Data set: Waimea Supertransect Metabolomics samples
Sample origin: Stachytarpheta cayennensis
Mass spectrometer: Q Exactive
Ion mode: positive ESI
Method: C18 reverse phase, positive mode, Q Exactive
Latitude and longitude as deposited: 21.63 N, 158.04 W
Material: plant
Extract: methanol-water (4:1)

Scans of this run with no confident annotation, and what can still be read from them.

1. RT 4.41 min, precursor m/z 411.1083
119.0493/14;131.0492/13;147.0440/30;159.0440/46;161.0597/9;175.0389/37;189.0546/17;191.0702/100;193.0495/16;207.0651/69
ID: Probably not a sample metabolite as such: calcium adduct ion, CaC16H23N2O8+.

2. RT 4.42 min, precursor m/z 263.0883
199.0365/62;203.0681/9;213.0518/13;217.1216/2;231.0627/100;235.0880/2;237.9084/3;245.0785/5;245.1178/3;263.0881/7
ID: Precursor loses CH4O to 231.0627. Candidate ion formulas, none certain: C10H19N2O2S2+ 0.15. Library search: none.

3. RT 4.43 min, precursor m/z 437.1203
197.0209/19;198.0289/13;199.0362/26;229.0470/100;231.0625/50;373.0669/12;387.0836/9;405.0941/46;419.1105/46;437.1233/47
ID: Ion C22H22NaO8+, likely [M+Na]+ of C22H22O8; structure open.
Peaks: 197.0209 C10H6NaO3+; 198.0289 C10H7NaO3+•; 199.0362 C10H8NaO3+; 229.0470 C11H10NaO4+; 231.0625 C11H12NaO4+; 405.0941 C21H18NaO7+ loss of CH4O; 419.1105 C22H20NaO7+ loss of H2O; 437.1233 precursor

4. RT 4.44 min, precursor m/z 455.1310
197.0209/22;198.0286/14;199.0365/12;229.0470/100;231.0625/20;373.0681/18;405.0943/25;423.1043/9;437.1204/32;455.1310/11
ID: Best ion formula, uncertain: C22H24NaO9+.
Peaks: 197.0209 C10H6NaO3+; 198.0286 C10H7NaO3+•; 199.0365 C10H8NaO3+; 229.0470 C11H10NaO4+; 231.0625 C11H12NaO4+; 437.1204 C22H22NaO8+ loss of H2O; 455.1310 precursor

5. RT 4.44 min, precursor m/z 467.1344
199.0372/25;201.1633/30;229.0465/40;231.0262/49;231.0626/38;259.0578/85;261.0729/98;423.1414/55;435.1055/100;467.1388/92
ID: No confident formula. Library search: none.

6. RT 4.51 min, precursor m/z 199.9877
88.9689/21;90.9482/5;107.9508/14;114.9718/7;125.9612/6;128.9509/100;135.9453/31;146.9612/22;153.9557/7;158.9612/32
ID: Likely inorganic or metal-containing ion.

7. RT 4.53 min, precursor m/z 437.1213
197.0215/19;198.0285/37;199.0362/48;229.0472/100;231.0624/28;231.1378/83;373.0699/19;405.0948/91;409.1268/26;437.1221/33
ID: Composition C24H21O8+; not identified further. Possibly formed in the source.

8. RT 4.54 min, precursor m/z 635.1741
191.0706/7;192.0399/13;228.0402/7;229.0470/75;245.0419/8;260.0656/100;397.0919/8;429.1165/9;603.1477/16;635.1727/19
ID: Best ion formula, uncertain: C31H32NaO13+.
Peaks: 191.0706 C11H11O3+; 192.0399 C8H9NaO4+•; 229.0470 C11H10NaO4+; 245.0419 C11H10NaO5+; 260.0656 C12H13NaO5+•; 397.0919 C21H17O8+; 429.1165 C20H22NaO9+; 603.1477 C30H28NaO12+ loss of CH4O; 635.1727 precursor

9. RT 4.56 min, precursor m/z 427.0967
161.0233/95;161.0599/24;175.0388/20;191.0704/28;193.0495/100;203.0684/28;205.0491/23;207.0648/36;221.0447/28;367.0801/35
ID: Probably not a sample metabolite as such: calcium adduct ion, CaC14H27O10S+.

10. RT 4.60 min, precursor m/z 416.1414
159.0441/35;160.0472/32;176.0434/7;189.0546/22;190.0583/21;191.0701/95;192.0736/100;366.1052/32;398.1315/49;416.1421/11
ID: Composition C22H23O8+; not identified further. What was isolated is the M+1 isotope of that ion.

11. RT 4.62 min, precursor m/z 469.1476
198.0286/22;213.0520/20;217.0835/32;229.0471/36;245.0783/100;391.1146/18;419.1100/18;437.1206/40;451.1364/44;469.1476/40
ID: Candidate ion formulas, none certain: C23H26NaO9+ 0.34. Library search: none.

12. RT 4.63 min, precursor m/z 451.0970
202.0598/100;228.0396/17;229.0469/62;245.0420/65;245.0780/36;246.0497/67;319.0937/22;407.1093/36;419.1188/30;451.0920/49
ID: Candidate ion formulas, none certain: C15H25NaO12P+ 0.25. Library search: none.

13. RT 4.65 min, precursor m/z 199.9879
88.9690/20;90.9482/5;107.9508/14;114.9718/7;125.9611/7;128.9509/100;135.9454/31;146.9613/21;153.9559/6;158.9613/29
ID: Likely inorganic or metal-containing ion.

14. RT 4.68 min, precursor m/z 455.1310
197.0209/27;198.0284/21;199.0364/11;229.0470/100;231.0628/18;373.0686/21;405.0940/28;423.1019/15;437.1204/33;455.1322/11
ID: Best ion formula, uncertain: C22H24NaO9+.
Peaks: 197.0209 C10H6NaO3+; 198.0284 C10H7NaO3+•; 199.0364 C10H8NaO3+; 229.0470 C11H10NaO4+; 231.0628 C11H12NaO4+; 437.1204 C22H22NaO8+ loss of H2O; 455.1322 precursor

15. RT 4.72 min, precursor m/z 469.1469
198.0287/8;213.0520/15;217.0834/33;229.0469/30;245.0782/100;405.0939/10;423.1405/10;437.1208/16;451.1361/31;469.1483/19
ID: Best ion formula, uncertain: C23H26NaO9+. Possibly formed in the source.
Peaks: 213.0520 C11H10NaO3+; 217.0834 C11H14NaO3+; 229.0469 C11H10NaO4+; 245.0782 C12H14NaO4+; 437.1208 C22H22NaO8+ loss of CH4O; 451.1361 C23H24NaO8+ loss of H2O; 469.1483 precursor

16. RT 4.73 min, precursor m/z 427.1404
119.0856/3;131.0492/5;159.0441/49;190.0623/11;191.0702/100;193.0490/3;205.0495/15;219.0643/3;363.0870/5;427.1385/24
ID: Candidate ion formulas, none certain: C24H19N4O4+ 0.11. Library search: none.

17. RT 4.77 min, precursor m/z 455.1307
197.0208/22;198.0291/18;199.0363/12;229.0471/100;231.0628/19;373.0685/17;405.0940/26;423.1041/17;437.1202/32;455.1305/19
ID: Best ion formula, uncertain: C22H24NaO9+.
Peaks: 197.0208 C10H6NaO3+; 198.0291 C10H7NaO3+•; 199.0363 C10H8NaO3+; 229.0471 C11H10NaO4+; 231.0628 C11H12NaO4+; 437.1202 C22H22NaO8+ loss of H2O; 455.1305 precursor

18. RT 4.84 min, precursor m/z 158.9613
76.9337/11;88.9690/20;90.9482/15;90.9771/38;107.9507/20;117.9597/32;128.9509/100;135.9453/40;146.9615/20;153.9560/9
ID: Likely inorganic or metal-containing ion.

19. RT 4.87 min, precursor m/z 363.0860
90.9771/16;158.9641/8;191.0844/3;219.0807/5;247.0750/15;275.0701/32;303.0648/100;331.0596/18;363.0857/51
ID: Best ion formula, uncertain: C21H15O6+.
Peaks: 219.0807 C16H11O+; 247.0750 C17H11O2+; 275.0701 C18H11O3+ loss of C3H4O3; 303.0648 C19H11O4+ loss of C2H4O2; 331.0596 C20H11O5+ loss of CH4O; 363.0857 precursor

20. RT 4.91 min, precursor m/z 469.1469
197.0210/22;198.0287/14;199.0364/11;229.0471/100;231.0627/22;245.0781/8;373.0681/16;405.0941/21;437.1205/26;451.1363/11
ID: Best ion formula, uncertain: C23H26NaO9+. Possibly formed in the source.
Peaks: 197.0210 C10H6NaO3+; 198.0287 C10H7NaO3+•; 199.0364 C10H8NaO3+; 229.0471 C11H10NaO4+; 231.0627 C11H12NaO4+; 245.0781 C12H14NaO4+; 437.1205 C22H22NaO8+ loss of CH4O; 451.1363 C23H24NaO8+ loss of H2O

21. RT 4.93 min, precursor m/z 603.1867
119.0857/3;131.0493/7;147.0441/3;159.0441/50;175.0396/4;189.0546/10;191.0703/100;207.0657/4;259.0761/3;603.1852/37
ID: Candidate ion formulas, none certain: C33H31O11+ 0.56. If right, neutral C33H30O11, [M+H]+. If C33H31O11+: peaks explained: 191.0703 C11H11O3+, 189.0546 C11H9O3+, 159.0441 C10H7O2+, 131.0493 C9H7O+. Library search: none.

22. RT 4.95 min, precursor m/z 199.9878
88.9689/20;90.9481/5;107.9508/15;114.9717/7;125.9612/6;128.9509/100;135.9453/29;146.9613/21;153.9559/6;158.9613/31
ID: Likely inorganic or metal-containing ion.

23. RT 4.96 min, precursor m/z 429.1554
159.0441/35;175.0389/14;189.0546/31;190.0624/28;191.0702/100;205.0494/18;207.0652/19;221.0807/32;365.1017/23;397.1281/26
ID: Ion C23H25O8+, likely [M+H]+ of C23H24O8; structure open.
Peaks: 159.0441 C10H7O2+; 175.0389 C10H7O3+; 189.0546 C11H9O3+; 190.0624 C11H10O3+•; 191.0702 C11H11O3+; 205.0494 C11H9O4+; 207.0652 C11H11O4+; 221.0807 C12H13O4+; 365.1017 C21H17O6+ loss of C2H8O2; 397.1281 C22H21O7+ loss of CH4O
Chance of each structure for C23H24O8 [M+H]+: COC(=O)C=Cc1ccc(OCOc2ccc(C=CC(=O)OC)cc2OC)c(OC)c1 0.18; COC(=O)C=Cc1cc(OC)c2c(c1)C(C(=O)OC)C(c1ccc(OC)c(OC)c1)O2 0.07; other 0.75

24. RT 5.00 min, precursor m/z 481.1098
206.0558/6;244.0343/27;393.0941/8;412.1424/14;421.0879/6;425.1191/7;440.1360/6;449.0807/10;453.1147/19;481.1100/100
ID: Best ion formula, uncertain: C23H22NaO10+. Another ion of the same compound would help confirm this.

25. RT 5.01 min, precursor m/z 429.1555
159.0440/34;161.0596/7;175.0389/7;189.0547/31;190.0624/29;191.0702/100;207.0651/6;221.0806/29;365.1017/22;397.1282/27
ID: Ion C23H25O8+, likely [M+H]+ of C23H24O8; structure open.
Peaks: 159.0440 C10H7O2+; 161.0596 C10H9O2+; 175.0389 C10H7O3+; 189.0547 C11H9O3+; 190.0624 C11H10O3+•; 191.0702 C11H11O3+; 207.0651 C11H11O4+; 221.0806 C12H13O4+; 365.1017 C21H17O6+ loss of C2H8O2; 397.1282 C22H21O7+ loss of CH4O
Chance of each structure for C23H24O8 [M+H]+: COC(=O)C=Cc1ccc(OCOc2ccc(C=CC(=O)OC)cc2OC)c(OC)c1 0.18; COC(=O)C=Cc1cc(OC)c2c(c1)C(C(=O)OC)C(c1ccc(OC)c(OC)c1)O2 0.07; other 0.75

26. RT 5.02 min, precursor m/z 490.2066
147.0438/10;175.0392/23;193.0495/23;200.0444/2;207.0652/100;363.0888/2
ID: Best ion formula, uncertain: C25H32NO9+.
Peaks: 147.0438 C9H7O2+; 175.0392 C10H7O3+; 193.0495 C10H9O4+; 207.0652 C11H11O4+

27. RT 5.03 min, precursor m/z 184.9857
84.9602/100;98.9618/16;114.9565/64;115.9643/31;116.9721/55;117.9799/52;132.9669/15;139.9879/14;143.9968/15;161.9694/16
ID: Likely inorganic or metal-containing ion.

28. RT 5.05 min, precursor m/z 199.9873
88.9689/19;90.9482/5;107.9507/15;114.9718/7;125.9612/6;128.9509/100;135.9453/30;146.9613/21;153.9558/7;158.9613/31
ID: Likely inorganic or metal-containing ion.

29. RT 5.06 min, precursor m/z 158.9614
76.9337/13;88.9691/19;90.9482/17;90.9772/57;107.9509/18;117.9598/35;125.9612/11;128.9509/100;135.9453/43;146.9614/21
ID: Likely inorganic or metal-containing ion.

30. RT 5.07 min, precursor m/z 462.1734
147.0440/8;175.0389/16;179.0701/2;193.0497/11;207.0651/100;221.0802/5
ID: Ion C23H28NO9+, likely [M+NH4]+ of C23H24O9; structure open.
Peaks: 147.0440 C9H7O2+; 175.0389 C10H7O3+; 193.0497 C10H9O4+; 207.0651 C11H11O4+; 221.0802 C12H13O4+
